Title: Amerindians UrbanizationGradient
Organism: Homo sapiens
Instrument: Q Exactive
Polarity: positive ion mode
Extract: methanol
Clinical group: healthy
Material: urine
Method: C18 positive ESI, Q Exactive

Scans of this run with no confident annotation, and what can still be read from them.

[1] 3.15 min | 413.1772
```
237.1465 , 1.000 (C12H22NaO3+)
413.1784 , 0.120 (precursor)
219.1746 , 0.108 (C15H23O+)
199.0214 , 0.072 (C6H8NaO6+)
219.1395 , 0.049 (C14H19O2+)
238.1499 , 0.045
159.1172 , 0.020
81.0702 , 0.019
201.1279 , 0.018
181.0109 , 0.017
236.1355 , 0.016
191.1433 , 0.015
173.1326 , 0.014
145.1014 , 0.014
95.0857 , 0.013
85.0287 , 0.013
121.1013 , 0.012
235.1323 , 0.012
163.1123 , 0.012
105.0702 , 0.012
107.0857 , 0.012
135.1171 , 0.011
93.0701 , 0.011
161.1329 , 0.011
131.0857 , 0.011
177.1277 , 0.010
147.1170 , 0.010
135.0806 , 0.010
```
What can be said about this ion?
Ion C18H30NaO9+, likely [M+Na]+ of C18H30O9; structure open. This ion alone may not settle the call.

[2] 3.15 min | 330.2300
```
330.2277 , 1.000 (precursor)
109.1013 , 0.677 (C8H13+)
127.1119 , 0.434 (C8H15O+)
85.0286 , 0.425 (C4H5O2+)
67.0547 , 0.201 (C5H7+)
60.0813 , 0.172 (C3H10N+)
81.0701 , 0.166 (C6H9+)
123.1170 , 0.132 (C9H15+)
95.0857 , 0.095 (C7H11+)
93.0701 , 0.090 (C7H9+)
107.0857 , 0.085 (C8H11+)
271.2048 , 0.083
271.1540 , 0.080 (C14H23O5+ (loss of C3H9N))
135.1169 , 0.069 (C10H15+)
141.1275 , 0.069 (C9H17O+)
121.1013 , 0.067 (C9H13+)
133.1014 , 0.062 (C10H13+)
149.1328 , 0.059 (C11H17+)
144.1021 , 0.057 (C7H14NO2+)
147.1170 , 0.057 (C11H15+)
171.1169 , 0.055 (C13H15+)
253.1948 , 0.054
175.1120 , 0.054 (C12H15O+)
105.0701 , 0.053 (C8H9+)
83.0858 , 0.052 (C6H11+)
145.1013 , 0.051 (C11H13+)
119.0857 , 0.047 (C9H11+)
217.1227 , 0.047 (C14H17O2+)
```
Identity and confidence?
Ion C17H32NO5+, likely [M+H]+ of C17H31NO5; structure open.

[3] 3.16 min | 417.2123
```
223.1696 , 1.000 (C14H23O2+)
113.0962 , 0.532 (C7H13O+)
99.0806 , 0.480 (C6H11O+)
139.1119 , 0.479 (C9H15O+)
205.1590 , 0.464 (C14H21O+)
85.1014 , 0.366 (C6H13+)
71.0859 , 0.335 (C5H11+)
95.0856 , 0.260 (C7H11+)
121.1013 , 0.247 (C9H13+)
93.0700 , 0.217 (C7H9+)
187.1483 , 0.202 (C14H19+)
107.0856 , 0.200 (C8H11+)
163.1483 , 0.183 (C12H19+)
81.0701 , 0.172 (C6H9+)
109.1013 , 0.152 (C8H13+)
135.0805 , 0.145 (C9H11O+)
149.0964 , 0.138 (C10H13O+)
241.1801 , 0.117 (C14H25O3+)
79.0545 , 0.115 (C6H7+)
67.0547 , 0.114 (C5H7+)
177.1639 , 0.111 (C13H21+)
131.0856 , 0.098 (C10H11+)
141.0183 , 0.083 (C6H5O4+)
57.0704 , 0.079 (C4H9+)
145.1014 , 0.077 (C11H13+)
123.0806 , 0.073 (C8H11O+)
153.0912 , 0.070 (C9H13O2+)
139.0756 , 0.070 (C8H11O2+)
```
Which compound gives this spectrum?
Ion C20H33O9+, likely [M+H]+ of C20H32O9; structure open.

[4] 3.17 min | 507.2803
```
277.2166 , 1.000 (C18H29O2+)
95.0857 , 0.500 (C7H11+)
135.1170 , 0.440 (C10H15+)
121.1013 , 0.376 (C9H13+)
81.0702 , 0.320 (C6H9+)
93.0700 , 0.285 (C7H9+)
107.0857 , 0.253 (C8H11+)
295.2274 , 0.207 (C18H31O3+)
109.1013 , 0.200 (C8H13+)
259.2057 , 0.194 (C18H27O+)
313.2127 , 0.189
149.1327 , 0.187 (C11H17+)
113.0962 , 0.165 (C7H13O+)
67.0547 , 0.157 (C5H7+)
331.2248 , 0.155
139.1119 , 0.139 (C9H15O+)
141.0184 , 0.125 (C6H5O4+)
133.1013 , 0.121 (C10H13+)
253.1955 , 0.113 (C19H25+)
147.1171 , 0.108 (C11H15+)
271.2055 , 0.104 (C19H27O+)
203.1274 , 0.103 (C10H19O4+)
69.0703 , 0.103 (C5H9+)
295.2031 , 0.102
145.1013 , 0.099 (C11H13+)
301.2159 , 0.096
79.0545 , 0.089 (C6H7+)
119.0856 , 0.084 (C9H11+)
```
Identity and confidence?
Ion C24H43O11+, likely [M+H]+ of C24H42O11; structure open.

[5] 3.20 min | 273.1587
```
210.1281 , 1.000 (C15H16N+ (loss of CH5NO2))
273.1597 , 0.999 (precursor)
84.0810 , 0.775 (C5H10N+)
144.0810 , 0.472 (C10H10N+)
130.0865 , 0.217 (C6H12NO2+)
255.2108 , 0.210
228.1387 , 0.180 (C15H18NO+ (loss of CH3NO))
130.0500 , 0.103
81.0702 , 0.082 (C6H9+)
173.1328 , 0.075 (C13H17+)
159.1171 , 0.072 (C12H15+)
95.0856 , 0.070 (C7H11+)
147.1169 , 0.064 (C11H15+)
211.1316 , 0.062
107.0856 , 0.062 (C8H11+)
149.0962 , 0.061 (C10H13O+)
161.1329 , 0.060 (C12H17+)
145.1014 , 0.060 (C11H13+)
219.1385 , 0.059 (C14H19O2+ (loss of C2H2N2))
109.1013 , 0.055 (C8H13+)
93.0701 , 0.053 (C7H9+)
133.1013 , 0.053 (C10H13+)
131.0854 , 0.048 (C10H11+)
67.0546 , 0.043 (C5H7+)
121.1014 , 0.042 (C9H13+)
209.1173 , 0.042
135.1171 , 0.042 (C10H15+)
105.0700 , 0.039
```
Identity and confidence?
Ion C16H21N2O2+, likely [M+H]+ of C16H20N2O2; structure open.

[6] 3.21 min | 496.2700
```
145.0861 , 1.000 (C7H13O3+)
127.0755 , 0.898 (C7H11O2+)
81.0702 , 0.670 (C6H9+)
267.1958 , 0.469 (C16H27O3+)
249.1852 , 0.197 (C16H25O2+)
141.0184 , 0.167 (C6H5O4+)
121.1013 , 0.146 (C9H13+)
167.1069 , 0.140 (C10H15O2+)
194.1178 , 0.139 (C11H16NO2+)
203.1796 , 0.109 (C15H23+)
139.1119 , 0.095 (C9H15O+)
99.0806 , 0.091 (C6H11O+)
69.0703 , 0.085 (C5H9+)
109.0650 , 0.081 (C7H9O+)
67.0547 , 0.077 (C5H7+)
123.1169 , 0.074 (C9H15+)
95.0857 , 0.073 (C7H11+)
143.0706 , 0.072 (C7H11O3+)
185.1174 , 0.071 (C10H17O3+)
133.1013 , 0.069 (C10H13+)
135.1170 , 0.067 (C10H15+)
147.1171 , 0.066 (C11H15+)
97.0649 , 0.061 (C6H9O+)
231.1749 , 0.060 (C16H23O+)
93.0700 , 0.058 (C7H9+)
137.0600 , 0.057 (C8H9O2+)
79.0545 , 0.056 (C6H7+)
163.0757 , 0.056 (C10H11O2+)
```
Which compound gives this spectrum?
Best ion formula, uncertain: C29H38NO6+.

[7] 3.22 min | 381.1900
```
59.0497 , 1.000 (C3H7O+)
131.0705 , 0.778 (C6H11O3+)
205.1590 , 0.490 (C14H21O+)
187.1481 , 0.481 (C14H19+)
121.1014 , 0.418 (C9H13+)
93.0700 , 0.409 (C7H9+)
107.0857 , 0.408 (C8H11+)
95.0857 , 0.395 (C7H11+)
113.0963 , 0.375 (C7H13O+)
171.1383 , 0.371 (C10H19O2+)
85.0286 , 0.360 (C4H5O2+)
81.0702 , 0.354 (C6H9+)
109.1014 , 0.351 (C8H13+)
99.0807 , 0.344 (C6H11O+)
381.1909 , 0.317 (precursor)
163.1485 , 0.297 (C12H19+)
85.1015 , 0.294 (C6H13+)
136.1122 , 0.285
141.0184 , 0.278 (C6H5O4+)
153.1276 , 0.277 (C10H17O+)
169.1225 , 0.272 (C10H17O2+)
71.0859 , 0.265 (C5H11+)
135.0807 , 0.247 (C9H11O+)
337.1627 , 0.247
131.0853 , 0.242 (C10H11+)
67.0547 , 0.241 (C5H7+)
119.0857 , 0.220 (C9H11+)
121.0649 , 0.219 (C8H9O+)
```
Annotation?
Best ion formula, uncertain: C20H29O7+.

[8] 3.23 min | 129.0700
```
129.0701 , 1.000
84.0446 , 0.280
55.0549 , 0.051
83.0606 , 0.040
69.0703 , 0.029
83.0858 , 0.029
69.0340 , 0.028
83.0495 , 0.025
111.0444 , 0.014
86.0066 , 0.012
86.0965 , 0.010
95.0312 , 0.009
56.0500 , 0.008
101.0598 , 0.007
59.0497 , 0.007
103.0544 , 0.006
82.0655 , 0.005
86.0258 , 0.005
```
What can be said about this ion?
Best ion formula, uncertain: C10H9+.

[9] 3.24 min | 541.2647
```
347.2222 , 1.000 (C21H31O4+)
329.2111 , 0.842 (C21H29O3+)
311.2001 , 0.300 (C21H27O2+)
149.1326 , 0.193 (C11H17+)
299.2002 , 0.159 (C20H27O2+)
269.1899 , 0.141 (C19H25O+)
365.2326 , 0.110 (C21H33O5+)
243.1745 , 0.100 (C17H23O+)
293.1897 , 0.100 (C21H25O+)
271.2054 , 0.094 (C19H27O+)
317.2109 , 0.087 (C20H29O3+)
141.0182 , 0.080 (C6H5O4+)
225.1640 , 0.078 (C17H21+)
348.2257 , 0.077
253.1952 , 0.077 (C19H25+)
330.2146 , 0.064
175.1119 , 0.061 (C12H15O+)
281.1896 , 0.058 (C20H25O+)
147.1169 , 0.058 (C11H15+)
283.2054 , 0.058 (C20H27O+)
85.0286 , 0.057 (C4H5O2+)
287.2001 , 0.055 (C19H27O2+)
251.1797 , 0.053 (C19H23+)
227.1434 , 0.053 (C16H19O+)
95.0857 , 0.050 (C7H11+)
107.0856 , 0.042 (C8H11+)
161.0962 , 0.042 (C11H13O+)
135.1169 , 0.041 (C10H15+)
```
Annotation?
Tentatively CC12CCC(OC3OC(C(=O)O)C(O)C(O)C3O)CC1CCC1C2C(=O)CC2(C)C1CCC2(O)C(=O)CO or a related isomer (C27H40O11, [M+H]+).
Ranked candidates for C27H40O11 [M+H]+: CC12CCC(OC3OC(C(=O)O)C(O)C(O)C3O)CC1CCC1C2C(=O)CC2(C)C1CCC2(O)C(=O)CO (33%) | CC12CCC(O)CC1CCC1C2C(=O)CC2(C)C1CCC2(O)C(=O)COC1OC(C(=O)O)C(O)C(O)C1O (23%) | something else (44%)

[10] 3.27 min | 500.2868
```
271.2057 , 1.000 (C19H27O+)
253.1953 , 0.592 (C19H25+)
141.0184 , 0.234 (C6H5O4+)
289.2159 , 0.222 (C19H29O2+)
447.2384 , 0.127 (C25H35O7+ (loss of 2 H2O + NH3))
213.1641 , 0.123 (C16H21+)
171.1171 , 0.108 (C13H15+)
97.0649 , 0.082 (C6H9O+)
272.2090 , 0.070
175.1484 , 0.069 (C13H19+)
197.1326 , 0.066 (C15H17+)
159.1171 , 0.061 (C12H15+)
211.1485 , 0.057 (C16H19+)
197.0811 , 0.054 (C10H13O4+)
161.1328 , 0.052 (C12H17+)
307.2259 , 0.052 (C19H31O3+)
145.1013 , 0.050 (C11H13+)
81.0702 , 0.049 (C6H9+)
465.2494 , 0.047 (C25H37O8+ (loss of H2O + NH3))
429.2282 , 0.046 (C25H33O6+ (loss of H9NO3))
131.0857 , 0.045 (C10H11+)
95.0856 , 0.042 (C7H11+)
121.1013 , 0.040 (C9H13+)
189.1279 , 0.037
147.1171 , 0.037
157.1014 , 0.036
323.1833 , 0.036
254.1985 , 0.035
```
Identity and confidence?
Tentatively 11-beta-hydroxyandrosterone-3-glucuronide, CC12CC(O)C3C(CCC4CC(OC5OC(C(=O)O)C(O)C(O)C5O)CCC43C)C1CCC2=O or a related isomer (C25H38O9, [M+NH4]+).
Ranked candidates for C25H38O9 [M+NH4]+: 11-beta-hydroxyandrosterone-3-glucuronide, CC12CC(O)C3C(CCC4CC(OC5OC(C(=O)O)C(O)C(O)C5O)CCC43C)C1CCC2=O (41%) | CC12CCC3C(CCC4CC(OC5OC(C(=O)O)C(O)C(O)C5O)CC(O)C43C)C1CCC2=O (7%) | something else (52%)

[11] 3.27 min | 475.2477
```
85.0286 , 1.000 (C4H5O2+)
475.2478 , 0.716 (precursor)
253.1436 , 0.362 (C14H21O4+)
122.0272 , 0.209 (C3H8NO2S+)
60.0813 , 0.165 (C3H10N+)
130.0864 , 0.163 (C6H12NO2+)
151.1120 , 0.147 (C10H15O+)
164.0378 , 0.147 (C5H10NO3S+)
169.1225 , 0.133 (C10H17O2+)
144.1021 , 0.100 (C7H14NO2+)
123.1170 , 0.089 (C9H15+)
81.0702 , 0.087 (C6H9+)
180.1021 , 0.056 (C10H14NO2+)
298.2010 , 0.053 (C16H28NO4+)
109.1014 , 0.050 (C8H13+)
95.0493 , 0.046 (C6H7O+)
67.0546 , 0.039
133.1012 , 0.037
130.0502 , 0.032
86.0967 , 0.032
146.0271 , 0.028
148.0970 , 0.027
69.0702 , 0.027
314.2319 , 0.026
118.0322 , 0.026
84.0810 , 0.025
256.1544 , 0.025
346.2063 , 0.024
```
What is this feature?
Ion C22H39N2O7S+, likely [M+H]+ of C22H38N2O7S; structure open.
Ranked candidates for C22H38N2O7S [M+H]+: CCCCCC=CC(CC(=O)OC(CC(=O)[O-])C[N+](C)(C)C)SCC(NC(C)=O)C(=O)O (in silico) (15%) | something else (85%)

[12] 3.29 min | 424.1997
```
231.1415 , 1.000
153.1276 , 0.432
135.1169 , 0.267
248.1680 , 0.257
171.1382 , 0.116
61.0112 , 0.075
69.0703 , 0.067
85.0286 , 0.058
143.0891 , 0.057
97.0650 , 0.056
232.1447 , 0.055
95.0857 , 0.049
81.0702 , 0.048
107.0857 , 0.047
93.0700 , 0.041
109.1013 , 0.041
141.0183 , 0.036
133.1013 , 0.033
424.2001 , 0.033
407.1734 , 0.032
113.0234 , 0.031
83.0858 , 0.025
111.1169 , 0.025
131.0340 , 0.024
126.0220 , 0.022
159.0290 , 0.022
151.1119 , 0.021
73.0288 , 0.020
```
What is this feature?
Losses from the precursor: C6H8O6 to 248.1680. Formula candidates: C18H34NO8S+, score 0.59. Top candidate: [M+NH4]+ of C18H30O8S. Assuming C18H34NO8S+: assigned ions: 248.1680 C12H26NO2S+, 231.1415 C12H23O2S+, 171.1382 C10H19O2+, 153.1276 C10H17O+, 143.0891 C8H15S+, 135.1169 C10H15+, 109.1013 C8H13+, 107.0857 C8H11+, 97.0650 C6H9O+, 95.0857 C7H11+, 93.0700 C7H9+, 85.0286 C4H5O2+, 81.0702 C6H9+, 69.0703 C5H9+, 61.0112 C2H5S+.

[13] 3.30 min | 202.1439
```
114.1279 , 1.000 (C7H16N+ (loss of C3H4O3))
160.1335 , 0.157 (C8H18NO2+ (loss of C2H2O))
156.1386 , 0.126 (C9H18NO+ (loss of CH2O2))
115.1312 , 0.026
97.1013 , 0.011
```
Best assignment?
[M+H]+ of C10H19NO3, probably N-Acetylaminooctanoic acid, CCCCCCC(NC(C)=O)C(=O)O. Class: Carboxylic acids and derivatives.
Ranked candidates for C10H19NO3 [M+H]+: N-Acetylaminooctanoic acid, CCCCCCC(NC(C)=O)C(=O)O (73%) | something else (27%)

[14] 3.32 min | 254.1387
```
209.0964 , 1.000
105.0337 , 0.614 (C7H5O+)
191.1070 , 0.510 (C12H15O2+ (loss of CH5NO2))
219.1023 , 0.415 (C13H15O3+ (loss of H2O + NH3))
81.0702 , 0.253 (C6H9+)
171.1171 , 0.250
217.1228 , 0.243
95.0857 , 0.237 (C7H11+)
191.1432 , 0.225
145.1013 , 0.215 (C11H13+)
93.0700 , 0.208 (C7H9+)
254.1386 , 0.193 (precursor)
133.1013 , 0.189 (C10H13+)
107.0857 , 0.188 (C8H11+)
135.0806 , 0.184 (C9H11O+)
235.1334 , 0.178
109.1014 , 0.177 (C8H13+)
193.1226 , 0.177 (C12H17O2+ (loss of CH3NO2))
219.1372 , 0.176
189.1275 , 0.168
159.1172 , 0.163 (C12H15+ (loss of CH5NO4))
195.1381 , 0.158 (C12H19O2+ (loss of CHNO2))
163.0755 , 0.155 (C10H11O2+ (loss of C3H9NO2))
69.0703 , 0.153 (C5H9+)
105.0700 , 0.151 (C8H9+)
85.0287 , 0.148 (C4H5O2+)
147.1171 , 0.145 (C11H15+)
119.0857 , 0.138 (C9H11+)
```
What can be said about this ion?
Ion C13H20NO4+, likely [M+NH4]+ of C13H16O4; structure open.

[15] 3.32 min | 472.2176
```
165.0913 , 1.000 (C10H13O2+)
279.1591 , 0.151 (C16H23O4+)
261.1487 , 0.126 (C16H21O3+)
166.0947 , 0.039
127.0755 , 0.034
153.0913 , 0.020
277.9946 , 0.020
243.1380 , 0.014
447.3481 , 0.011
```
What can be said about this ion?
Likely alpha-CEHC glucuronide, Cc1c(C)c2c(c(C)c1OC1OC(C(=O)O)C(O)C(O)C1O)CCC(C)(CCC(=O)O)O2 or a close isomer (C22H30O10, [M+NH4]+). Class: Organooxygen compounds.
Ranked candidates for C22H30O10 [M+NH4]+: alpha-CEHC glucuronide, Cc1c(C)c2c(c(C)c1OC1OC(C(=O)O)C(O)C(O)C1O)CCC(C)(CCC(=O)O)O2 (36%) | something else (64%)

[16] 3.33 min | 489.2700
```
85.0287 , 1.000 (C4H5O2+)
277.2162 , 0.859 (C18H29O2+)
167.1069 , 0.559 (C10H15O2+)
149.0964 , 0.552 (C10H13O+)
121.1014 , 0.415 (C9H13+)
95.0857 , 0.406 (C7H11+)
277.9947 , 0.316
259.2057 , 0.312 (C18H27O+)
109.1014 , 0.298 (C8H13+)
135.1170 , 0.286 (C10H15+)
149.0236 , 0.277 (C8H5O3+)
314.2322 , 0.273
81.0702 , 0.267 (C6H9+)
107.0858 , 0.267 (C8H11+)
241.1954 , 0.252 (C18H25+)
131.0857 , 0.251 (C10H11+)
67.0547 , 0.217 (C5H7+)
295.2268 , 0.214 (C18H31O3+)
181.1225 , 0.197 (C11H17O2+)
93.0701 , 0.165 (C7H9+)
133.1014 , 0.159 (C10H13+)
145.1015 , 0.153 (C11H13+)
69.0703 , 0.139 (C5H9+)
149.1327 , 0.132 (C11H17+)
175.1484 , 0.131 (C13H19+)
163.1121 , 0.130 (C11H15O+)
119.0858 , 0.120 (C9H11+)
147.1171 , 0.119 (C11H15+)
```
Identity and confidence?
Ion C24H41O10+, likely [M+H]+ of C24H40O10; structure open. Class: Fatty Acyls.

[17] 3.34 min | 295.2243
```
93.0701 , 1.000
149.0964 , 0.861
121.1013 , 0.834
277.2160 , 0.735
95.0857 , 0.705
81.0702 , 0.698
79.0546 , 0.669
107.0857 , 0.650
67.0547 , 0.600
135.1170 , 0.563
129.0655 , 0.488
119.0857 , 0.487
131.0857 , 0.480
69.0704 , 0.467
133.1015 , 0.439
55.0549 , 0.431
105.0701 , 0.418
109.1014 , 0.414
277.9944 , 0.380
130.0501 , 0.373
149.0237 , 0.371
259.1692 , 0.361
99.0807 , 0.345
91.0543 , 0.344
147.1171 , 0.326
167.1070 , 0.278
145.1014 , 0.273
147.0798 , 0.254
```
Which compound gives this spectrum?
Low-mass fragments fit 99.0807 C6H11O+, 95.0857 C7H11+, 93.0701 C7H9+, 91.0543 C7H7+, 81.0702 C6H9+, 79.0546 C6H7+, 69.0704 C5H9+, 67.0547 C5H7+, 55.0549 C4H7+. Often a marker: 91.0543 (benzyl or tropylium); isomers are possible. Formula candidates: C16H32NaO3+, score 0.12.

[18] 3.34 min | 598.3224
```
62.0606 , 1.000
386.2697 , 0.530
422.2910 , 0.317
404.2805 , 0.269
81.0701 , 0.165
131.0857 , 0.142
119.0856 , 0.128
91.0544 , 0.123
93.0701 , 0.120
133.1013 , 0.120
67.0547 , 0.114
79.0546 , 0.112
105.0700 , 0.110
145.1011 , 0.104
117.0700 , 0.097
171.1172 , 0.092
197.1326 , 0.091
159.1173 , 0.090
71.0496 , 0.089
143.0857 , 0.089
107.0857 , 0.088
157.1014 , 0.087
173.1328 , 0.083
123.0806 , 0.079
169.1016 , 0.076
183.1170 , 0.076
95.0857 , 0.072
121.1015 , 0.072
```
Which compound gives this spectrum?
Losses from the precursor: C6H8O6 to 422.2910. Formula candidates: C30H48NO11+, score 0.52. Assuming C30H48NO11+: peaks explained: 422.2910 C24H40NO5+, 404.2805 C24H38NO4+, 386.2697 C24H36NO3+, 197.1326 C15H17+, 183.1170 C14H15+, 173.1328 C13H17+, 171.1172 C13H15+, 169.1016 C13H13+, 159.1173 C12H15+, 157.1014 C12H13+, 145.1011 C11H13+, 143.0857 C11H11+, 133.1013 C10H13+, 131.0857 C10H11+, 123.0806 C8H11O+, 121.1015 C9H13+, 119.0856 C9H11+, 117.0700 C9H9+, 107.0857 C8H11+, 105.0700 C8H9+, 95.0857 C7H11+, 93.0701 C7H9+, 91.0544 C7H7+, 81.0701 C6H9+, 79.0546 C6H7+, 71.0496 C4H7O+, 67.0547 C5H7+.

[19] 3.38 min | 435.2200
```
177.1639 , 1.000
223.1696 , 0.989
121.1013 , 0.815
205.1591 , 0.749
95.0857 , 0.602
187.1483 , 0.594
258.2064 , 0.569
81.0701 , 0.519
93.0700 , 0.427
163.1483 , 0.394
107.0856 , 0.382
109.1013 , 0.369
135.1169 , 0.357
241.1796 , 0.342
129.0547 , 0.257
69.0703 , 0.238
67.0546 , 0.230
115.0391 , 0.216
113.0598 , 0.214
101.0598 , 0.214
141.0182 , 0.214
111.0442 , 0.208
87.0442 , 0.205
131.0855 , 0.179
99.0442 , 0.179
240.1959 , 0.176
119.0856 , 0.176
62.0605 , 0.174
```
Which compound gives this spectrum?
Low-mass fragments fit 163.1483 C12H19+, 135.1169 C10H15+, 131.0855 C10H11+, 121.1013 C9H13+, 119.0856 C9H11+, 115.0391 C5H7O3+, 109.1013 C8H13+, 107.0856 C8H11+, 95.0857 C7H11+, 93.0700 C7H9+, 87.0442 C4H7O2+, 81.0701 C6H9+, 69.0703 C5H9+, 67.0546 C5H7+, 62.0605 C2H8NO+.
